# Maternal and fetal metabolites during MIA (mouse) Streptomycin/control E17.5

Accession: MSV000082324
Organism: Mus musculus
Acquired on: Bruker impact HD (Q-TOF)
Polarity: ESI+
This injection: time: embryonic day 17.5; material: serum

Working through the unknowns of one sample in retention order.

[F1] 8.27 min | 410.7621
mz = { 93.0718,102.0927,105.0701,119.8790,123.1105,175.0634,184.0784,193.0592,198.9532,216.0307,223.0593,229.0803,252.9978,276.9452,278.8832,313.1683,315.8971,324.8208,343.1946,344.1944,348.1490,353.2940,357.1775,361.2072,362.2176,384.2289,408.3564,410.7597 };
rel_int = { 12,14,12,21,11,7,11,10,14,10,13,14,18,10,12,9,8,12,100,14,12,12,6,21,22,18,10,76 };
No confident match or formula.

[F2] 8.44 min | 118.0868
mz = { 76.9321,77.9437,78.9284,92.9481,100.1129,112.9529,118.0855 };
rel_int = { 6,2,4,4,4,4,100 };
Best ion formula, uncertain: C5H12NO2+. A better scan would help confirm this.

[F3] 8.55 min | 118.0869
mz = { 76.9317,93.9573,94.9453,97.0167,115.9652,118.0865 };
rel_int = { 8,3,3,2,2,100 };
Best ion formula, uncertain: C5H12NO2+.

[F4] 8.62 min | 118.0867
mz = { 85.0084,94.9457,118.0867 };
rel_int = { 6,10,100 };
Best ion formula, uncertain: C5H12NO2+. A better scan would help confirm this.

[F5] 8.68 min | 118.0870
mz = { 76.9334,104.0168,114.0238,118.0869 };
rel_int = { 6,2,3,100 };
Best ion formula, uncertain: C5H12NO2+.

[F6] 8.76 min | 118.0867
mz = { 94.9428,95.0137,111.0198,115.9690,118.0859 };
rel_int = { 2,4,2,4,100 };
The ion is C5H12NO2+.

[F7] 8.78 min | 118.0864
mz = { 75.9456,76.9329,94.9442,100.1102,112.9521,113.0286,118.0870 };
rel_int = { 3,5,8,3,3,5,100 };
Best ion formula, uncertain: C5H12NO2+. A better scan would help confirm this.

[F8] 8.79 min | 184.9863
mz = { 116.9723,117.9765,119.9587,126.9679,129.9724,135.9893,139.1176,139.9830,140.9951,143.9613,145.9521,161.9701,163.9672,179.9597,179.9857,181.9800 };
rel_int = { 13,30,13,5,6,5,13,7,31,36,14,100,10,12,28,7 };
Reads as inorganic or metal-containing ion. Estimated probability 0.80.

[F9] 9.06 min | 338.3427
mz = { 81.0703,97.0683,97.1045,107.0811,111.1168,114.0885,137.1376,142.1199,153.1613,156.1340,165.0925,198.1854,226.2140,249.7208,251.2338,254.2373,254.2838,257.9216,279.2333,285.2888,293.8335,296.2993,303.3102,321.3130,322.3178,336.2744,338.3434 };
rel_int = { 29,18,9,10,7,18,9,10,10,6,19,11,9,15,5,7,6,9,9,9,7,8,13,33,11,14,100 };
Best ion formula, uncertain: C22H44NO+.

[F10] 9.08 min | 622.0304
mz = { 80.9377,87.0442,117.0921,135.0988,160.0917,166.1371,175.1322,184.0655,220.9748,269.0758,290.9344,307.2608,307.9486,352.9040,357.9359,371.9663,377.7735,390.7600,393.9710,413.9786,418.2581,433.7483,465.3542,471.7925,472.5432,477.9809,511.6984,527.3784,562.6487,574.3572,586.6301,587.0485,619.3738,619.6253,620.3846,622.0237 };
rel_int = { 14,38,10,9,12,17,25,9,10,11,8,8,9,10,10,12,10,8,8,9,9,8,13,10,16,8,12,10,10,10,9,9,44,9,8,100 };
Not annotated.

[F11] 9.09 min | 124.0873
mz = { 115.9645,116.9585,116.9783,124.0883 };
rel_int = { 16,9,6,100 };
Best ion formula, uncertain: C6H10N3+.

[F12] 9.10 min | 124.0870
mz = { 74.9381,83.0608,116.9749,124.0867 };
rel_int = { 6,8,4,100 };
The ion is C6H10N3+.

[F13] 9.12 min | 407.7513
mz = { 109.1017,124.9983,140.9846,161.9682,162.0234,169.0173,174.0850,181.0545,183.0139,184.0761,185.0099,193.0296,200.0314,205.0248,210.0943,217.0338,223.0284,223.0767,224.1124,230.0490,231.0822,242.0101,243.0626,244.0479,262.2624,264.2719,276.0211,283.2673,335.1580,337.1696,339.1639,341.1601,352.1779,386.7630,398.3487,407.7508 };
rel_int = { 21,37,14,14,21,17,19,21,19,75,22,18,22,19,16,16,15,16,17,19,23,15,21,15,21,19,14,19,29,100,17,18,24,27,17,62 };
Not annotated.

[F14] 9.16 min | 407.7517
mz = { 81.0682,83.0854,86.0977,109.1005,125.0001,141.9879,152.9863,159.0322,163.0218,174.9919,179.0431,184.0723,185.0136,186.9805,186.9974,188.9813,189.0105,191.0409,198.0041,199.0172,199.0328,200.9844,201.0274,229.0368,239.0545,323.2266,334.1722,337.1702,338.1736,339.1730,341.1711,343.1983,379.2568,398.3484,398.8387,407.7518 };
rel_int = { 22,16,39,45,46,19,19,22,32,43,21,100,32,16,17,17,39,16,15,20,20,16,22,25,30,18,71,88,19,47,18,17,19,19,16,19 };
No confident match or formula.

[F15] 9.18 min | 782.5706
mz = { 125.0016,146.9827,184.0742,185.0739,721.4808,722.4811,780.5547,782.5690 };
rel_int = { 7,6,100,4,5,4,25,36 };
Best ion formula, uncertain: C44H81NO8P+. Class: Glycerophospholipids. Estimated probability 0.70.
Peak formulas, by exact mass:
184.0742: C5H15NO4P+
782.5690: precursor

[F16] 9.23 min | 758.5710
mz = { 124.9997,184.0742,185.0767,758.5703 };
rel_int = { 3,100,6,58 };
A weak lead: PC 34:2, C42H80NO8P, [M+H]+. Estimated probability 0.54.
Peak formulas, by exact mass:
184.0742: C5H15NO4P+
758.5703: precursor
